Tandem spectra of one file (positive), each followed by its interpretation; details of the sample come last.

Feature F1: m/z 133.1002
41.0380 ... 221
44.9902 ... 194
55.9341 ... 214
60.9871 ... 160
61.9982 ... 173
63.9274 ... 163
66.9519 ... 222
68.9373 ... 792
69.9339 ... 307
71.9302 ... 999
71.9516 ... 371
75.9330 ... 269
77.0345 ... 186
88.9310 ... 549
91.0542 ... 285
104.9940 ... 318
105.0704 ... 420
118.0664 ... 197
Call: Ion formula probably C10H13+. The call may need more than this one scan. Some main peaks are unassigned, so the spectrum may be mixed.

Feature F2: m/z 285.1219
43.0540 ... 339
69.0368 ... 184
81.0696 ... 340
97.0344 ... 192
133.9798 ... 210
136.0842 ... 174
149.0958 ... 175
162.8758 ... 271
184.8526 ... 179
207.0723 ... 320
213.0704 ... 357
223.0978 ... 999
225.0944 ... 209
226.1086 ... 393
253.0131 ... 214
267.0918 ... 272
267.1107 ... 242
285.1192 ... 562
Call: Neutral losses: H2O to 267.1107. Small ions: 81.0696 C6H9+, 43.0540 C3H7+. No formula scored well. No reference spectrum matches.

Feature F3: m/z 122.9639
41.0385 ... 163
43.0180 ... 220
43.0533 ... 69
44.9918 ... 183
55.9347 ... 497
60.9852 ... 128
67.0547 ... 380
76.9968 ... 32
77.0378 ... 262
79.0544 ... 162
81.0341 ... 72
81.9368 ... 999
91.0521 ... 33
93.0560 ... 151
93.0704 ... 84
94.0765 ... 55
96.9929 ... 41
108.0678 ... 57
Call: No formula scored well. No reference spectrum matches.

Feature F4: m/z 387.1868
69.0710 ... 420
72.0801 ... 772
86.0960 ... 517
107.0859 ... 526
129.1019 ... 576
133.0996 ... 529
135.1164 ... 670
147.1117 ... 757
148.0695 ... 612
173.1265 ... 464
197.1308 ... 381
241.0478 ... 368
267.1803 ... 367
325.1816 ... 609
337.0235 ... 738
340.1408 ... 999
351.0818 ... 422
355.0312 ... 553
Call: Small ions: 147.1117 C6H15N2O2+, 135.1164 C10H15+, 107.0859 C8H11+, 86.0960 C5H12N+, 72.0801 C4H10N+, 69.0710 C5H9+. Possible markers: 86.0960 (leucine or isoleucine immonium). No formula scored well. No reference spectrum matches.

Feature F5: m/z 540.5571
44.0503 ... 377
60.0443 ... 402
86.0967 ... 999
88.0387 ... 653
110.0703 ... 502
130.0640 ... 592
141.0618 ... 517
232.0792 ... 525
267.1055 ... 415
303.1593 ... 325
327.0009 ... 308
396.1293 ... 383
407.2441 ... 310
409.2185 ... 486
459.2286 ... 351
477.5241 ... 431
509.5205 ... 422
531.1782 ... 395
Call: Small ions: 88.0387 C3H6NO2+, 86.0967 C5H12N+, 60.0443 C2H6NO+, 44.0503 C2H6N+. Possible markers: 86.0967 (leucine or isoleucine immonium). No formula scored well. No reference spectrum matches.

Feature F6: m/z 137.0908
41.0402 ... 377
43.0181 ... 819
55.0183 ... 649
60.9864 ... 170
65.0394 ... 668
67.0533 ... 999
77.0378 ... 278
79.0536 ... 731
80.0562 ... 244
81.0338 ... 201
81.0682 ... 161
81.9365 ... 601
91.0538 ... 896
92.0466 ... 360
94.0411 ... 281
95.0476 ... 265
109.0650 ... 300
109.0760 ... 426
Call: No formula scored well. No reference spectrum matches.

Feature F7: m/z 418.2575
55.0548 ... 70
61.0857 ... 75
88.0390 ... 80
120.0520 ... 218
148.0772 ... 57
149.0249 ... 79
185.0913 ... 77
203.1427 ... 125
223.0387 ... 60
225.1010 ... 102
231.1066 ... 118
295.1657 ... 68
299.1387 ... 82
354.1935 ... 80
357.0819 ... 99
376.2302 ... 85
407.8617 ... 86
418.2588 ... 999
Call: Small ions: 88.0390 C3H6NO2+, 55.0548 C4H7+. No formula scored well. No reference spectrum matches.

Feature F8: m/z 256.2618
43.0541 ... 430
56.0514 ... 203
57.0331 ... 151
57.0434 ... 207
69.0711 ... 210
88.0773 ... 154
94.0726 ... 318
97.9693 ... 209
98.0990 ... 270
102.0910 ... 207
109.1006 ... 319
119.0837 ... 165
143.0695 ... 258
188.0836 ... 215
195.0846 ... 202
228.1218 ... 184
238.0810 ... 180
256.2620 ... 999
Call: Ion formula probably C16H34NO+. The call may need more than this one scan. Some main peaks are unassigned, so the spectrum may be mixed.

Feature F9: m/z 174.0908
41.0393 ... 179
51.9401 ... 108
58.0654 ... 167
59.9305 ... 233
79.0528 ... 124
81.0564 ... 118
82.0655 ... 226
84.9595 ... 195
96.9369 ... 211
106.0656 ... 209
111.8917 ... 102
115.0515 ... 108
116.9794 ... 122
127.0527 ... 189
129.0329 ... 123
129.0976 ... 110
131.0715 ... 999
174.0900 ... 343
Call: Ion formula probably C11H12NO+.

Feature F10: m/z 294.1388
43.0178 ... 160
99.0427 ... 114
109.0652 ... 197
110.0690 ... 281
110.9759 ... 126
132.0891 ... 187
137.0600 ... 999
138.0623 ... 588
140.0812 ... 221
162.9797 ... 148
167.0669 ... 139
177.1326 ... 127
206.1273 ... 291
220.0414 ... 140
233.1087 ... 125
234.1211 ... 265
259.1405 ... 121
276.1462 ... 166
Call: Small ions: 109.0652 C7H9O+, 43.0178 C2H3O+. No formula scored well. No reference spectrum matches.

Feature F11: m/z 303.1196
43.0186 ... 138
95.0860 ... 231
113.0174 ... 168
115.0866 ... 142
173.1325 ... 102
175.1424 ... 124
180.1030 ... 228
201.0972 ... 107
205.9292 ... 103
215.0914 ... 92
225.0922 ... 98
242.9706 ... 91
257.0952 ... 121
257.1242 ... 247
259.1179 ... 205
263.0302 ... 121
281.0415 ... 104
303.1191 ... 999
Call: Small ions: 173.1325 C13H17+, 115.0866 C5H11N2O+, 95.0860 C7H11+, 43.0186 C2H3O+. No formula scored well. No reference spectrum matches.

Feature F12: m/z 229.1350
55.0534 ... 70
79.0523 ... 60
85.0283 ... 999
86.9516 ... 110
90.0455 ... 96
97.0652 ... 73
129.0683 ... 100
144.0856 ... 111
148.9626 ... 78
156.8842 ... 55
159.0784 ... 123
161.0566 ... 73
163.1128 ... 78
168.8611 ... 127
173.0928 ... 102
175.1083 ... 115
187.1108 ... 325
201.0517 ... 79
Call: Small ions: 97.0652 C6H9O+, 55.0534 C4H7+. No formula scored well. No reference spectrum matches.

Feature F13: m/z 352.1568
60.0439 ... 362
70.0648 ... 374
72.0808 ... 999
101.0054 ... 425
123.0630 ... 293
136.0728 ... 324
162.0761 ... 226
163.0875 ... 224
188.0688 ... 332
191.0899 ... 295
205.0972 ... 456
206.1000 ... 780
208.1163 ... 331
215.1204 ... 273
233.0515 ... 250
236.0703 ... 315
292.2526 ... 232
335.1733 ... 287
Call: Neutral losses: C6H10O4 to 206.1000. Small ions: 72.0808 C4H10N+, 70.0648 C4H8N+, 60.0439 C2H6NO+. Possible markers: 70.0648 (proline immonium). No formula scored well. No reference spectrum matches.

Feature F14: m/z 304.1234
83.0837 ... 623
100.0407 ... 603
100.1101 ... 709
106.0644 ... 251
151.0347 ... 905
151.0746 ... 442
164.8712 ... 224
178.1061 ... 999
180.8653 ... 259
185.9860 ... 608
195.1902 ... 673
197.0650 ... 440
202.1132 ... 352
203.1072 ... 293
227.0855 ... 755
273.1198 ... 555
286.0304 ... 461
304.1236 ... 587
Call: No formula scored well. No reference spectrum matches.

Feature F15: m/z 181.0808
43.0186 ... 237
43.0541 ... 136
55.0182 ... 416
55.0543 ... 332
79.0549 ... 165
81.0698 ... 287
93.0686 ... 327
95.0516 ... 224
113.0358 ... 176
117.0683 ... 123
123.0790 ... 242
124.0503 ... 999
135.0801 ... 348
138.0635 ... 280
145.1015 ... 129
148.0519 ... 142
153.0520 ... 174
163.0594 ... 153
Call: Small ions: 81.0698 C6H9+, 79.0549 C6H7+, 55.0543 C4H7+, 43.0541 C3H7+, 43.0186 C2H3O+. No formula scored well. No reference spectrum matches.

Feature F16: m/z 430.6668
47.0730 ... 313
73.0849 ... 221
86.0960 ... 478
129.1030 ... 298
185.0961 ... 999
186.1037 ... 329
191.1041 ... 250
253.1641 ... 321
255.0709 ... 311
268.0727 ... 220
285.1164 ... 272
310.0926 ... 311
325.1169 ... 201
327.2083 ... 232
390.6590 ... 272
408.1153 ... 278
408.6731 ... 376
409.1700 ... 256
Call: Small ions: 129.1030 C6H13N2O+, 86.0960 C5H12N+. Possible markers: 86.0960 (leucine or isoleucine immonium). No formula scored well. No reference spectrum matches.

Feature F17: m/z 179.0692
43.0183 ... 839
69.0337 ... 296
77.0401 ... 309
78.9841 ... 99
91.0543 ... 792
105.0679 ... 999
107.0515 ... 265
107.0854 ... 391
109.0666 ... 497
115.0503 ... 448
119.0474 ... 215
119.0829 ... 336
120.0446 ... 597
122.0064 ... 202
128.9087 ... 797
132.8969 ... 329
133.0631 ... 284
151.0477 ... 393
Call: Neutral losses: CH2O2 to 133.0631, C2H4O2 to 119.0474, C2H2O3 to 105.0679. Small ions: 107.0854 C8H11+, 91.0543 C7H7+, 43.0183 C2H3O+. Possible markers: 91.0543 (benzyl or tropylium). No formula scored well. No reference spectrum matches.

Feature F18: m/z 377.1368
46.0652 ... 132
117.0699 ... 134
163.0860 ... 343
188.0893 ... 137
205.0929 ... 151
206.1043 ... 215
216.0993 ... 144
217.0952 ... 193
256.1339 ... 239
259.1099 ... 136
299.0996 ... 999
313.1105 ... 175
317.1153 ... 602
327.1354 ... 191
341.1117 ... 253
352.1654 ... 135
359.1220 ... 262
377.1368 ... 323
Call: Neutral losses: C2H4O2 to 317.1153. Small ions: 117.0699 C9H9+, 46.0652 C2H8N+. No formula scored well. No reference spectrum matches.

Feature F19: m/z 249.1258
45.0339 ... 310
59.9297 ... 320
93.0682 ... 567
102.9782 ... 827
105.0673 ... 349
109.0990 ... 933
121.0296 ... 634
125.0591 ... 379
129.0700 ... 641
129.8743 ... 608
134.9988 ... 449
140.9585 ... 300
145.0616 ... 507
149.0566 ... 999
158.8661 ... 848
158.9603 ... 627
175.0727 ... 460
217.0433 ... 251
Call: Small ions: 129.0700 C10H9+, 45.0339 C2H5O+. No formula scored well. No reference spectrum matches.

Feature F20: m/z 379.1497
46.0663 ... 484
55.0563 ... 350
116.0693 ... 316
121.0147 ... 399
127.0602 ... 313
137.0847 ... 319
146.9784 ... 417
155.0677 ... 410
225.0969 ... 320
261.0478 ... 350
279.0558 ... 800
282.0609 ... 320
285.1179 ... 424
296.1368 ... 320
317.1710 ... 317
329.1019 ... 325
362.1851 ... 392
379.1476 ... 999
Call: Small ions: 116.0693 C5H10NO2+. No formula scored well. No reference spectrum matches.

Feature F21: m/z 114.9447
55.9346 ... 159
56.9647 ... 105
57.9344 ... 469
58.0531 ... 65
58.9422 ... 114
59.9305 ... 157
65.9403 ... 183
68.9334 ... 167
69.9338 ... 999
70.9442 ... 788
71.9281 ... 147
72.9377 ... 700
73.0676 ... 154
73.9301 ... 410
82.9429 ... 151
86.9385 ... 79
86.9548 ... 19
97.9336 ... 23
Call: Reads as inorganic or metal-containing ion.

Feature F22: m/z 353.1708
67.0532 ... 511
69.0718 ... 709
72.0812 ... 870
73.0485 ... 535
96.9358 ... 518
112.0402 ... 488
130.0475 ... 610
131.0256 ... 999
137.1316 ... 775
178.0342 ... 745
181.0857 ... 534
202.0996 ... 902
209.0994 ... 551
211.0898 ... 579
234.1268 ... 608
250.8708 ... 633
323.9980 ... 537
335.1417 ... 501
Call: Small ions: 112.0402 C5H6NO2+, 72.0812 C4H10N+. No formula scored well. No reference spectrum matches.

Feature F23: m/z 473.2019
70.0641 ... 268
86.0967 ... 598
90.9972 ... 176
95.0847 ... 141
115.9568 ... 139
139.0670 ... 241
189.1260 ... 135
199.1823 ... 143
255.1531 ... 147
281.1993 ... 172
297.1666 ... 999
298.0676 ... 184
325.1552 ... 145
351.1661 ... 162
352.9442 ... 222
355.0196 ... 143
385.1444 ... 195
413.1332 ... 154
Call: Small ions: 86.0967 C5H12N+, 70.0641 C4H8N+. Possible markers: 86.0967 (leucine or isoleucine immonium), 70.0641 (proline immonium). No formula scored well. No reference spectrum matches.

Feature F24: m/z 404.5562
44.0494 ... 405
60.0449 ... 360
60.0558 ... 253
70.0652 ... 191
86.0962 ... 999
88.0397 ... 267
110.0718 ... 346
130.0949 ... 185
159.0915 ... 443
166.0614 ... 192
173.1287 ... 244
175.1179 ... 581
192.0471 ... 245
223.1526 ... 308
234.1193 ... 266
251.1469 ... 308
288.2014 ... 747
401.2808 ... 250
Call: Small ions: 88.0397 C3H6NO2+, 86.0962 C5H12N+, 70.0652 C4H8N+, 60.0449 C2H6NO+, 44.0494 C2H6N+. Possible markers: 86.0962 (leucine or isoleucine immonium), 70.0652 (proline immonium). No formula scored well. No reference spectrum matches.

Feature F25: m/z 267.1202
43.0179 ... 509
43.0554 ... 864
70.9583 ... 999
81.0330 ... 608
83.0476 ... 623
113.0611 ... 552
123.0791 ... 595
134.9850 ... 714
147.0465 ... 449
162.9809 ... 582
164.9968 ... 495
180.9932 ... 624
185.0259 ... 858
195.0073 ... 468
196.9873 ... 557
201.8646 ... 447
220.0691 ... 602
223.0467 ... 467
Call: Small ions: 43.0179 C2H3O+. No formula scored well. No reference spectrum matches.

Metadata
Species: Homo sapiens
Instrument: 6545 Q-TOF LC/MS
Study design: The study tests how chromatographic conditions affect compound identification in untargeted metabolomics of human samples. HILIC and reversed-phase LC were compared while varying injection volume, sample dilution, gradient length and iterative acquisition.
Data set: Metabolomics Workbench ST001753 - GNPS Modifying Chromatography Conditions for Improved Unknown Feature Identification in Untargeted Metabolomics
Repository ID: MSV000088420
